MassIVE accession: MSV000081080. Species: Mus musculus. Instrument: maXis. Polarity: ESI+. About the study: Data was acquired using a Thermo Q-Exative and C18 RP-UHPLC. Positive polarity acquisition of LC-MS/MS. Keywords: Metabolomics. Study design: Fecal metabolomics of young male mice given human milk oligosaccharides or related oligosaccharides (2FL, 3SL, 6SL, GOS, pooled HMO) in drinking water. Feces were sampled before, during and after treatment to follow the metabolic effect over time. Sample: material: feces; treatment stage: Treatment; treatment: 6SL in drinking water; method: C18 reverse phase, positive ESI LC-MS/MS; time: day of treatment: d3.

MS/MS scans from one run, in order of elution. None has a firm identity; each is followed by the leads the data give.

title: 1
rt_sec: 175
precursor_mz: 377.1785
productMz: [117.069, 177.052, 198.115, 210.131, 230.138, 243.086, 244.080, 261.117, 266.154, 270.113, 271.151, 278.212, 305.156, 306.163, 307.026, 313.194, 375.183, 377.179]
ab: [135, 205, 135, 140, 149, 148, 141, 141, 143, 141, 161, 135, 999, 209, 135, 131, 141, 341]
Not annotated.

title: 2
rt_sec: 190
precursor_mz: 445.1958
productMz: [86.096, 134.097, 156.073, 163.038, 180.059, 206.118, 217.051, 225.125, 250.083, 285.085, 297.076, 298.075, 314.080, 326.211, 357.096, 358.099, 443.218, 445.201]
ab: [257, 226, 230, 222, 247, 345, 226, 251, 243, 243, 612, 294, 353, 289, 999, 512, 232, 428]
Small ions: 134.097 C9H12N+, 86.096 C5H12N+. Commonly read as 86.096 (leucine or isoleucine immonium), though other structures fit.

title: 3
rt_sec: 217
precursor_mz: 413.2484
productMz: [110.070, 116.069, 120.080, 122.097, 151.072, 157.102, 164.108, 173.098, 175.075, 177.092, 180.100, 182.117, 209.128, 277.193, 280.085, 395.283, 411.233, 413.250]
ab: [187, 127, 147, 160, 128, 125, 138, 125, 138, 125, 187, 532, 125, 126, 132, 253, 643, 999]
Small ions: 122.097 C8H12N+, 120.080 C8H10N+, 116.069 C5H10NO2+. Commonly read as 120.080 (phenylalanine immonium), though other structures fit.

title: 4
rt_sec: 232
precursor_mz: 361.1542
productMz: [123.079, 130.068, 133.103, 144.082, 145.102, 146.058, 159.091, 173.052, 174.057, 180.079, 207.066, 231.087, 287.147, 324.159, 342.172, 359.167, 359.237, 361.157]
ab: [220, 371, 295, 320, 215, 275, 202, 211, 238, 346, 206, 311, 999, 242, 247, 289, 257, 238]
Small ions: 159.091 C10H11N2+. Commonly read as 159.091 (tryptophan immonium), though other structures fit.

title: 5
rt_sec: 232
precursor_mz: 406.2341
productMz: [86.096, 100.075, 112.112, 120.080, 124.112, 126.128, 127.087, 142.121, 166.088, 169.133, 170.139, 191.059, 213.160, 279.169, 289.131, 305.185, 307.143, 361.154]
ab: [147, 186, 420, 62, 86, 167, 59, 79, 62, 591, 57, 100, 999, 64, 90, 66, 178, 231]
label: ["C5H12N+", "C5H10NO+", "C7H14N+", "C8H10N+", "C8H14N+", "C8H16N+", "C6H11N2O+", null, null, "C9H17N2O+", null, "C13H7N2+", "C11H21N2O2+", "C15H23N2O3+", null, "C17H25N2O3+", "C19H19N2O2+ loss of C2H13NO3", null]
Ion formula probably C21H32N3O5+. Confidence 0.71.

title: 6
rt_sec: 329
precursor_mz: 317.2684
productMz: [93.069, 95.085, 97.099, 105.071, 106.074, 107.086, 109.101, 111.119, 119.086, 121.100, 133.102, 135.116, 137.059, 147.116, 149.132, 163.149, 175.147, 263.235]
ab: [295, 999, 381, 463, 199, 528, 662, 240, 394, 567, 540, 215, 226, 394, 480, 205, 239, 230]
label: ["C7H9+", "C7H11+", null, null, null, "C8H11+", "C8H13+", null, "C9H11+", "C9H13+", "C10H13+", "C10H15+", null, "C11H15+", "C11H17+", "C12H19+", null, "C18H31O+ loss of 3 H2O"]
Ion formula probably C18H37O4+. Confidence 0.81.
Ranked candidates for C18H36O4 [M+H]+: 0.05 10,18-dihydroxyoctadecanoic acid, O=C(O)CCCCCCCCC(O)CCCCCCCCO | 0.04 12,18-dihydroxyoctadecanoate, O=C(O)CCCCCCCCCCC(O)CCCCCCO | 0.04 9,18-dihydroxyoctadecanoic acid, O=C(O)CCCCCCCC(O)CCCCCCCCCO | 0.03 9,10-Dihydroxystearic acid, CCCCCCCCC(O)C(O)CCCCCCCC(=O)O | 0.84 not listed

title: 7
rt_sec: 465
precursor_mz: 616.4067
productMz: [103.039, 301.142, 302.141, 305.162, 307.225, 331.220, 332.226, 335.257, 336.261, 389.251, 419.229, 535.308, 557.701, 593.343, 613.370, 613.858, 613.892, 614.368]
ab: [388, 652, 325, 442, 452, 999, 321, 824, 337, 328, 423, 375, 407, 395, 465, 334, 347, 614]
Small ions: 103.039 C4H7O3+.

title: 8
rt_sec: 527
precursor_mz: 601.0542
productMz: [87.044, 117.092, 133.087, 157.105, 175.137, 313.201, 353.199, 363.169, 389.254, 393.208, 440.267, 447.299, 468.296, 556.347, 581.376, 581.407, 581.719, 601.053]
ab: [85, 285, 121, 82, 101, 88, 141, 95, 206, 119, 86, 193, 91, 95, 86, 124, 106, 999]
Small ions: 117.092 C6H13O2+, 87.044 C4H7O2+.

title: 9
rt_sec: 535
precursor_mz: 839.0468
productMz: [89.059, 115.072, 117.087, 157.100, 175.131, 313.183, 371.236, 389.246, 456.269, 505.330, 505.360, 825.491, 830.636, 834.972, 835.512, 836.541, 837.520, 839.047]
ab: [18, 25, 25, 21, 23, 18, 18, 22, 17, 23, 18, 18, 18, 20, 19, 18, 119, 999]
Small ions: 89.059 C4H9O2+. Commonly read as 89.059 (polyethylene glycol unit), though other structures fit.

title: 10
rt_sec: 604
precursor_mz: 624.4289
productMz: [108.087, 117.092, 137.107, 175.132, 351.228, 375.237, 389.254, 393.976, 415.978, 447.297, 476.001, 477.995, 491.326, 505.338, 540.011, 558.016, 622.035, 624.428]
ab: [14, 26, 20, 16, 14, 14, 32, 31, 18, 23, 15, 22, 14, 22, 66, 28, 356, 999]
Small ions: 137.107 C8H13N2+, 117.092 C6H13O2+.
